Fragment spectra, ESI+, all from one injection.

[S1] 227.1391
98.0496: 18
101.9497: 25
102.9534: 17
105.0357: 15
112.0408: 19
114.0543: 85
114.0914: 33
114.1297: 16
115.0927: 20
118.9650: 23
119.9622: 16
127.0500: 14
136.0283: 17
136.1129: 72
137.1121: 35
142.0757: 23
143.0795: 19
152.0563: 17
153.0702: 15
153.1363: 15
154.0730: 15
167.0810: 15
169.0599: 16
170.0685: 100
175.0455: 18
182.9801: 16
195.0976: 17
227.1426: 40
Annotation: Ion formula probably C11H19N2O3+. The call may need more than this one scan. Observed at 2.8 min.

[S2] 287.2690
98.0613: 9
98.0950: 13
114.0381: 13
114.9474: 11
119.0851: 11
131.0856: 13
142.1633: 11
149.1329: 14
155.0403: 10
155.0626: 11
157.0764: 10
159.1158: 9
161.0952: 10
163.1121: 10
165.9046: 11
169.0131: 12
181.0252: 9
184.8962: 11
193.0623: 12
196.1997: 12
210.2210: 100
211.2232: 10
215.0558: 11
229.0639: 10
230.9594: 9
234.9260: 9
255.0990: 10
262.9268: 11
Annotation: Ion formula probably C16H35N2O2+. A better scan would help confirm this. Confidence 0.77. Observed at 3.7 min.
Peak formulas, by exact mass: 98.0613 = C5H8NO+; 98.0950 = C6H12N+; 119.0851 = C9H11+; 131.0856 = C10H11+; 149.1329 = C11H17+; 210.2210 = C14H28N+

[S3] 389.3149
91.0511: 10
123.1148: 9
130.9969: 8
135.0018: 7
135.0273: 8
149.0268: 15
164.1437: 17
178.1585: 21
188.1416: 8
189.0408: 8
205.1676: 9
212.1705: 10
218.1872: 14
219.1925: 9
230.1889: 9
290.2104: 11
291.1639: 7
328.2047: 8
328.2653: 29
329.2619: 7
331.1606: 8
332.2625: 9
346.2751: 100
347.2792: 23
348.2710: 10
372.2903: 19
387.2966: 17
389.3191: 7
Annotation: Ion formula probably C24H41N2O2+. Confidence 0.51. Observed at 5.2 min.
Peak formulas, by exact mass: 91.0511 = C2H7N2O2+; 123.1148 = C9H15+; 164.1437 = C11H18N+; 178.1585 = C12H20N+; 188.1416 = C13H18N+; 205.1676 = C13H21N2+; 218.1872 = C15H24N+; 230.1889 = C16H24N+; 290.2104 = C18H28NO2+; 328.2653 = C22H34NO+; 346.2751 = C22H36NO2+; 372.2903 = C24H38NO2+; 389.3191 = precursor

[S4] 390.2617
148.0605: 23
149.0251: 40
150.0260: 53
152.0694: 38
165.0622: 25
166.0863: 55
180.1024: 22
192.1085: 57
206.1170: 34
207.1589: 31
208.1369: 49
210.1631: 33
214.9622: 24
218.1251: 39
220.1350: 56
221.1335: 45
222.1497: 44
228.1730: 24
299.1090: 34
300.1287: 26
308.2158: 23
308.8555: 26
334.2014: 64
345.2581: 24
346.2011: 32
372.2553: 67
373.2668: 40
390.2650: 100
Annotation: Ion formula probably C23H36NO4+. Confidence 0.58. Observed at 6.8 min.
Peak formulas, by exact mass: 148.0605 = C5H10NO4+; 152.0694 = C8H10NO2+; 166.0863 = C9H12NO2+; 180.1024 = C10H14NO2+; 206.1170 = C12H16NO2+; 207.1589 = C10H23O4+; 220.1350 = C13H18NO2+; 222.1497 = C13H20NO2+; 228.1730 = C16H22N+; 334.2014 = C19H28NO4+; 346.2011 = C20H28NO4+; 372.2553 = C23H34NO3+; 390.2650 = precursor

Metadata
Study organism: Scleractinia
MS platform: maXis
Study design: Scrapings from autonomous reef monitoring structures (ARMS) deployed around Papua New Guinea along a known pH gradient were profiled by LC-MS. The study aims to relate the metabolomes of the reef communities to the pH gradient.
Preparation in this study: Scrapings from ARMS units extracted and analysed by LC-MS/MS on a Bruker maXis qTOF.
Run details: method: maXis qTOF LC-MS; material: ARMS unit scrapings; setting: coral reef with pH gradient, Papua New Guinea
Dataset: Papua New Guinea pH gradient ARMS
